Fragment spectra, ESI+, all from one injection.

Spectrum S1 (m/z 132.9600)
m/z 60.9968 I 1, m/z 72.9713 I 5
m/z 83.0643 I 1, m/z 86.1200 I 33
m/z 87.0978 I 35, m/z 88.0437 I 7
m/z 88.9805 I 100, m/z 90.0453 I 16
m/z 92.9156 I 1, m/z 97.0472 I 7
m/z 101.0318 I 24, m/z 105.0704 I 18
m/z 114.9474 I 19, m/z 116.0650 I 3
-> Likely inorganic or metal-containing ion. This scan alone may not settle the call. Eluted at 210 s.

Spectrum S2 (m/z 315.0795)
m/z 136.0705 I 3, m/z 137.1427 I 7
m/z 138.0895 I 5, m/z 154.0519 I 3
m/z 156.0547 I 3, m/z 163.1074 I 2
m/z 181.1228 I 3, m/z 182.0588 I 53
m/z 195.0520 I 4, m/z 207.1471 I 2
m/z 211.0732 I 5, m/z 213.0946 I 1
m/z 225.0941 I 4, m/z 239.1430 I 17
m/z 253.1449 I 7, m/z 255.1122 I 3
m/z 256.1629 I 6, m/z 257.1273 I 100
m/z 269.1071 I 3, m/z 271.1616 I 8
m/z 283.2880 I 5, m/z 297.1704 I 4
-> Tentative composition C10H16N2NaO8+. This scan alone may not settle the call. Much of the strong signal is not assigned to this ion. Eluted at 210 s.

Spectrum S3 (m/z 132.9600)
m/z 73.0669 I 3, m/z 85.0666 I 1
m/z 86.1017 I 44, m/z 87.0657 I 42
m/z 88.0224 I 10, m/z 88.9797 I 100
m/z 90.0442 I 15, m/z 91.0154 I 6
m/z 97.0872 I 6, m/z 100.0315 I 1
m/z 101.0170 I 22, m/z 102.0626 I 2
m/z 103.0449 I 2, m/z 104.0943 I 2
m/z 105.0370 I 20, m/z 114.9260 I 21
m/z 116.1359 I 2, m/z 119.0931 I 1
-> Likely inorganic or metal-containing ion. This scan alone may not settle the call. Eluted at 211 s.

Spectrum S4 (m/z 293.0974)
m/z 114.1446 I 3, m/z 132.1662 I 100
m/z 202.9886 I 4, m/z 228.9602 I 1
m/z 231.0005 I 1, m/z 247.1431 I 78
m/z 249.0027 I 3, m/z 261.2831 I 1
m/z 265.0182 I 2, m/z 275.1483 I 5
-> Likely metal adduct ion. This scan alone may not settle the call. Eluted at 212 s.

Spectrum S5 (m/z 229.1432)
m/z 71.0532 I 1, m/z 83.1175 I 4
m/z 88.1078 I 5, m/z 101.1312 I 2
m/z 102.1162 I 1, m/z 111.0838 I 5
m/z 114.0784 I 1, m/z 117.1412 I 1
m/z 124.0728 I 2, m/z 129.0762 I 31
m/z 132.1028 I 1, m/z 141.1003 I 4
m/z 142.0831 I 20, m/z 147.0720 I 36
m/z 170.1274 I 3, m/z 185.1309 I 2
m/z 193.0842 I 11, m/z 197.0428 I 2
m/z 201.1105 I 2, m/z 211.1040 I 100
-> Tentative composition C12H21O4+. This scan alone may not settle the call. Much of the strong signal is not assigned to this ion. Eluted at 212 s.

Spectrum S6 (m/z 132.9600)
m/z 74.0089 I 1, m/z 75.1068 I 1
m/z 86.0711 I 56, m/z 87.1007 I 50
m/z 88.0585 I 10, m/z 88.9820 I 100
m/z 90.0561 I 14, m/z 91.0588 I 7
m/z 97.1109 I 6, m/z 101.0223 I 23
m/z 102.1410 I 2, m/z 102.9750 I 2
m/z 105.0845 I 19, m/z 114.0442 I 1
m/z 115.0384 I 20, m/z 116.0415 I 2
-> Likely inorganic or metal-containing ion. This scan alone may not settle the call. Eluted at 212 s.

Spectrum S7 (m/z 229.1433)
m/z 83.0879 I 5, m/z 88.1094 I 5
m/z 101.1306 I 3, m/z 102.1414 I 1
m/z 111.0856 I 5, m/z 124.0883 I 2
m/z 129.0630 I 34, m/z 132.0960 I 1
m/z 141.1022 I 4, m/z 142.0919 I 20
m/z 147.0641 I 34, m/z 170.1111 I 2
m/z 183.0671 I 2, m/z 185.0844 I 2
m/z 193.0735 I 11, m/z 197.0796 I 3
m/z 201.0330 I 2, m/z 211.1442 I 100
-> Tentative composition C12H21O4+. This scan alone may not settle the call. Much of the strong signal is not assigned to this ion. Eluted at 213 s.

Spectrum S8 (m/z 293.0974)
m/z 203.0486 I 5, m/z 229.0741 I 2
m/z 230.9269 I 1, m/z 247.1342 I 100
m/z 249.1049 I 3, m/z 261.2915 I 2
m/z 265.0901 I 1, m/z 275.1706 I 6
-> Tentative composition C10H17N2O8+. Another ion of the same compound would help confirm this. Much of the strong signal is not assigned to this ion. Eluted at 214 s.

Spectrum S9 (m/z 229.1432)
m/z 70.0893 I 4, m/z 111.0999 I 5
m/z 129.0948 I 30, m/z 141.1274 I 5 [C9H17O+ loss of C3H4O3]
m/z 142.1446 I 19, m/z 147.1010 I 37 [C7H15O3+ loss of C5H6O]
m/z 170.0977 I 2, m/z 183.0785 I 2
m/z 185.0981 I 2, m/z 187.1240 I 1
m/z 193.1367 I 10, m/z 197.1061 I 2
m/z 201.0319 I 2, m/z 202.0871 I 1
m/z 211.1324 I 100 [C12H19O3+ loss of H2O], m/z 212.0022 I 1
-> Ion C12H21O4+, likely [M+H]+ of C12H20O4; structure open. This scan alone may not settle the call. Eluted at 214 s.

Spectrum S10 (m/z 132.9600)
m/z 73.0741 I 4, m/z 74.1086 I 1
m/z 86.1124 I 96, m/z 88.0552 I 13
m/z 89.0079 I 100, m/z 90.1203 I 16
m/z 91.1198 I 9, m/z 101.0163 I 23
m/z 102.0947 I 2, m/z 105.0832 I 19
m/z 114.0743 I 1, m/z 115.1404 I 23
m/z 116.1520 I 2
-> Likely inorganic or metal-containing ion. This scan alone may not settle the call. Eluted at 214 s.

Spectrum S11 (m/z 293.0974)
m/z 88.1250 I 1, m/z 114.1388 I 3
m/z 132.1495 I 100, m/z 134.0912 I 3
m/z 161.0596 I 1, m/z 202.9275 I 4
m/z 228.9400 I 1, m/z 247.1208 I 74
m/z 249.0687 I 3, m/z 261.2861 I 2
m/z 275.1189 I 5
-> Tentative composition C10H17N2O8+. Another ion of the same compound would help confirm this. Much of the strong signal is not assigned to this ion. Eluted at 215 s.

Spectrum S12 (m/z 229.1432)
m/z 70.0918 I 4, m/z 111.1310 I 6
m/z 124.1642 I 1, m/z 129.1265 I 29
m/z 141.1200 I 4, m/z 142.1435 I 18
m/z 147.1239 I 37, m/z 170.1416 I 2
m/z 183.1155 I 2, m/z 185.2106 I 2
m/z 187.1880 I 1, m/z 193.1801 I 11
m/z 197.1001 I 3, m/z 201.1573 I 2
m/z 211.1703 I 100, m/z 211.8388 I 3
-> Tentative composition C12H21O4+. This scan alone may not settle the call. Much of the strong signal is not assigned to this ion. Eluted at 215 s.

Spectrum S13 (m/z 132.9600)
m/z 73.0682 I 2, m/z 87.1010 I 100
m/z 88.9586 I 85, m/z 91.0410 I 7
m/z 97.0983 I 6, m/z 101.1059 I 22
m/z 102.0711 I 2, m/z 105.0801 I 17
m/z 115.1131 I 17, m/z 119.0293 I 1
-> Likely inorganic or metal-containing ion. This scan alone may not settle the call. Eluted at 215 s.

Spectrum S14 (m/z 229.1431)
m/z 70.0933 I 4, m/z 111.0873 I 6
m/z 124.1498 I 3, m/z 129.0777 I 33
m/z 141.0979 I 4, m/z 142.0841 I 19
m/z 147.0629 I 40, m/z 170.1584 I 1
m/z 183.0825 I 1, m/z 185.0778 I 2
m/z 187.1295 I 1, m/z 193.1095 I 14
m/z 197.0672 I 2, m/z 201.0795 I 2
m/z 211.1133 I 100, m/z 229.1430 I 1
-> Composition C12H21O4+; not identified further. This scan alone may not settle the call. Much of the strong signal is not assigned to this ion. Eluted at 216 s.

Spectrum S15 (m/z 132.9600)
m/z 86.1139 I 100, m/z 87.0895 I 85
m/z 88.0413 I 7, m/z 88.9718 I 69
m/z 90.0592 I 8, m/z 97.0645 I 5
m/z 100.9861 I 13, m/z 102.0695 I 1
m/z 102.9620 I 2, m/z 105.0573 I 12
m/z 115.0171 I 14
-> Likely inorganic or metal-containing ion. This scan alone may not settle the call. Eluted at 216 s.

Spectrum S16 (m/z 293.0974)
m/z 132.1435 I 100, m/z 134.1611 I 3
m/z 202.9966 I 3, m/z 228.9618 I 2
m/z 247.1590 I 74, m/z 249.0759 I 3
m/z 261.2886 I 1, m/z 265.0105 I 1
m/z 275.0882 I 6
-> Tentative composition C10H17N2O8+. Another ion of the same compound would help confirm this. Much of the strong signal is not assigned to this ion. Eluted at 217 s.

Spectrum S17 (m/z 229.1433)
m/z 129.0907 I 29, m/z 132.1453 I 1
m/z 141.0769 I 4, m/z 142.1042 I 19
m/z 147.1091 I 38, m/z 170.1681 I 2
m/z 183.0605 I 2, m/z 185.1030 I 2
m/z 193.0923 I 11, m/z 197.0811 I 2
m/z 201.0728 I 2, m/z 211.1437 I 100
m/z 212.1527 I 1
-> Tentative composition C12H21O4+. This scan alone may not settle the call. Much of the strong signal is not assigned to this ion. Eluted at 217 s.

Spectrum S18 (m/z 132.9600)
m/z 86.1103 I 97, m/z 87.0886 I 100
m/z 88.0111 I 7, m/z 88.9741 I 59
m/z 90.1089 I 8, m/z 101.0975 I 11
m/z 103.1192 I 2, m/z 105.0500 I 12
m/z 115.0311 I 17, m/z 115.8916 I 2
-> Likely inorganic or metal-containing ion. This scan alone may not settle the call. Eluted at 217 s.

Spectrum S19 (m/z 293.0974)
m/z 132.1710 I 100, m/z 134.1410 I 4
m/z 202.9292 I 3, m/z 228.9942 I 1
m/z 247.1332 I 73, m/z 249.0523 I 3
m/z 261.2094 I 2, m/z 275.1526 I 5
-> Likely metal adduct ion. This scan alone may not settle the call. Eluted at 218 s.

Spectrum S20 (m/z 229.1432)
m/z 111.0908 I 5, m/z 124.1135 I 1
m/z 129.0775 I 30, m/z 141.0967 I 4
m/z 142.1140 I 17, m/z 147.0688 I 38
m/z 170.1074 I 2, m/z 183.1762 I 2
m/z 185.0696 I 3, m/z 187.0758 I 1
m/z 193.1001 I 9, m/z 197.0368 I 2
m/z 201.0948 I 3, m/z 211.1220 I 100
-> Composition C12H21O4+; not identified further. This scan alone may not settle the call. Much of the strong signal is not assigned to this ion. Eluted at 218 s.

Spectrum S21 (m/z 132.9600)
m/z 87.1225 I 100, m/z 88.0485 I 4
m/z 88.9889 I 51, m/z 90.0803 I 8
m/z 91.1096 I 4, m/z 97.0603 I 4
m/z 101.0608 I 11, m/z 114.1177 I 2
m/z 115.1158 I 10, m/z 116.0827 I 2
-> Likely inorganic or metal-containing ion. This scan alone may not settle the call. Eluted at 218 s.

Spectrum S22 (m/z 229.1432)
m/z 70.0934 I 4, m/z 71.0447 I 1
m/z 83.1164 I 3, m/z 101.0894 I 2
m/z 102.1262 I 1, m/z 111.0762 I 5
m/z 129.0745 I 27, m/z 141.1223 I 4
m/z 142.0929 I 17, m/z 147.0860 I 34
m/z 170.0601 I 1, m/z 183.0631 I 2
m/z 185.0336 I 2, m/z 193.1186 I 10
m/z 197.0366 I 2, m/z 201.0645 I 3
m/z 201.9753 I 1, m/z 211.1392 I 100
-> Tentative composition C12H21O4+. This scan alone may not settle the call. Much of the strong signal is not assigned to this ion. Eluted at 219 s.

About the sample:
Sample origin: Homo sapiens
Acquired on: LTQ Orbitrap Velos (Thermo Scientific)
Material: maternal plasma
Title: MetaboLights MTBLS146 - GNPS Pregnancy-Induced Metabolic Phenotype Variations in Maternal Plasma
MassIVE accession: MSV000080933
